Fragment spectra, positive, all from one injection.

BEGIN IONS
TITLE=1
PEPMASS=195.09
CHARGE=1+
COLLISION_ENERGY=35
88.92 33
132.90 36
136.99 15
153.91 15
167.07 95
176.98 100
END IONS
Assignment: Best ion formula, uncertain: C8H11N4O2+. This spectrum alone may not be enough to confirm it. It comes off at 15.7 min.

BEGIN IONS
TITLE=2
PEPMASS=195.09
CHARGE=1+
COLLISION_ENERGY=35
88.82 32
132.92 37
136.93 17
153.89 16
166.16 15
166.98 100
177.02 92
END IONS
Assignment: Best ion formula, uncertain: C8H11N4O2+. This spectrum alone may not be enough to confirm it. It comes off at 17.2 min.

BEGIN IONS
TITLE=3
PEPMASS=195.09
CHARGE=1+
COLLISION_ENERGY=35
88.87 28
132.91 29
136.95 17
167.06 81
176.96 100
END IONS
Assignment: Best ion formula, uncertain: C8H11N4O2+. This spectrum alone may not be enough to confirm it. It comes off at 19.9 min.

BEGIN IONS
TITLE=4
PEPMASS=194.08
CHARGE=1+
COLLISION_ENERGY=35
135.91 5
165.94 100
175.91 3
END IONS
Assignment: Best ion formula, uncertain: C10H12NO3+. This spectrum alone may not be enough to confirm it. It comes off at 26.5 min.

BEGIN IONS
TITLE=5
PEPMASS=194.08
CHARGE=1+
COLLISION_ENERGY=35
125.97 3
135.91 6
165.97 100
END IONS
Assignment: Best ion formula, uncertain: C10H12NO3+. This spectrum alone may not be enough to confirm it. It comes off at 27.9 min.

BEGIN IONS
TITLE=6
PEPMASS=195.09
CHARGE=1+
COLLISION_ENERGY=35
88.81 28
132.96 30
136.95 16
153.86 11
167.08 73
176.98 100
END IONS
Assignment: Best ion formula, uncertain: C8H11N4O2+. This spectrum alone may not be enough to confirm it. It comes off at 28.2 min.

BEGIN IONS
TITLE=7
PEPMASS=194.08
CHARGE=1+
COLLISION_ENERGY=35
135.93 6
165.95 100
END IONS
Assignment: Best ion formula, uncertain: C10H12NO3+. This spectrum alone may not be enough to confirm it. It comes off at 30.2 min.

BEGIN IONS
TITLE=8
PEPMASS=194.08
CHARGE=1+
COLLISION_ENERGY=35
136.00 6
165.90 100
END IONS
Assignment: Best ion formula, uncertain: C10H12NO3+. This spectrum alone may not be enough to confirm it. It comes off at 31.7 min.

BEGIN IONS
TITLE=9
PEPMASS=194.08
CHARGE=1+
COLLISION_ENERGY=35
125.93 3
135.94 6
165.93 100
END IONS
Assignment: Best ion formula, uncertain: C10H12NO3+. This spectrum alone may not be enough to confirm it. It comes off at 33.6 min.

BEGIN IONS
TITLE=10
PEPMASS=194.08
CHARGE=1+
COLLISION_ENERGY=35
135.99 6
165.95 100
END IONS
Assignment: Best ion formula, uncertain: C10H12NO3+. This spectrum alone may not be enough to confirm it. It comes off at 35.2 min.

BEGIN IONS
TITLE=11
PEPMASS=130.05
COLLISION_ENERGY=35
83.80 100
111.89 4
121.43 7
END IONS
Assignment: Best ion formula, uncertain: C5H8NO3+. This spectrum alone may not be enough to confirm it. It comes off at 48.4 min.

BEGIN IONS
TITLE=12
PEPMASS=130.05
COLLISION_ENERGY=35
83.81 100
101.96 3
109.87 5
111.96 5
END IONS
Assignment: Best ion formula, uncertain: C5H8NO3+. This spectrum alone may not be enough to confirm it. It comes off at 49.3 min.

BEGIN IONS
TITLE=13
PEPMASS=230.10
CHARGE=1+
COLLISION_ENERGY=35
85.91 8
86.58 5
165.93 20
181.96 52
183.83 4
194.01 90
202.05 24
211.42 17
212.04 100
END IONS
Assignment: Best ion formula, uncertain: C10H16NO5+. This spectrum alone may not be enough to confirm it. It comes off at 52.6 min.

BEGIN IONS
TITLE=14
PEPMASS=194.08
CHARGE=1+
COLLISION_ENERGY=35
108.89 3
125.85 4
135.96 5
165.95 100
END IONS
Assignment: Best ion formula, uncertain: C10H12NO3+. This spectrum alone may not be enough to confirm it. It comes off at 58.2 min.

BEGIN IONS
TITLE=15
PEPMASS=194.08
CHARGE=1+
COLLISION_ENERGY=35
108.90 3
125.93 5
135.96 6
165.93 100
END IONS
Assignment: Best ion formula, uncertain: C10H12NO3+. This spectrum alone may not be enough to confirm it. It comes off at 60.7 min.

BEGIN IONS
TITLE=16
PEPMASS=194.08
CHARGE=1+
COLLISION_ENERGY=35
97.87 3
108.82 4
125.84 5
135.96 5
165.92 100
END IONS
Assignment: Best ion formula, uncertain: C10H12NO3+. This spectrum alone may not be enough to confirm it. It comes off at 61.7 min.

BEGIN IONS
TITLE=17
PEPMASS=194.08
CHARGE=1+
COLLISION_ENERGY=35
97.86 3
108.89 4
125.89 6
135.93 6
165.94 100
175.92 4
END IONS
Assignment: Best ion formula, uncertain: C10H12NO3+. This spectrum alone may not be enough to confirm it. It comes off at 62.9 min.

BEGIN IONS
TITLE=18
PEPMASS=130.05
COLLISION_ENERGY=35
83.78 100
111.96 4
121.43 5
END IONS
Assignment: Best ion formula, uncertain: C5H8NO3+. This spectrum alone may not be enough to confirm it. It comes off at 65.5 min.

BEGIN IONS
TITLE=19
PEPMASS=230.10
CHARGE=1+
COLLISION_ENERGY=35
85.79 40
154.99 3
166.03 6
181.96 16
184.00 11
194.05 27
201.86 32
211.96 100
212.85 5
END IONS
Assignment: Best ion formula, uncertain: C10H16NO5+. This spectrum alone may not be enough to confirm it. It comes off at 80.6 min.

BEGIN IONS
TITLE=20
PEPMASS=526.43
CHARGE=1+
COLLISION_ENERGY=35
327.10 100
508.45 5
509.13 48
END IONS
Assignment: Best ion formula, uncertain: C27H60NO8+. This spectrum alone may not be enough to confirm it. It comes off at 97.8 min.

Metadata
Study organism: Solanum lycopersicum
Instrument: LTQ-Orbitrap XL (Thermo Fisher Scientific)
Sample: isolate: KTP001; tissue: fruit; dev stage: stage 2 fruit; organism: Solanum lycopersicum
Title: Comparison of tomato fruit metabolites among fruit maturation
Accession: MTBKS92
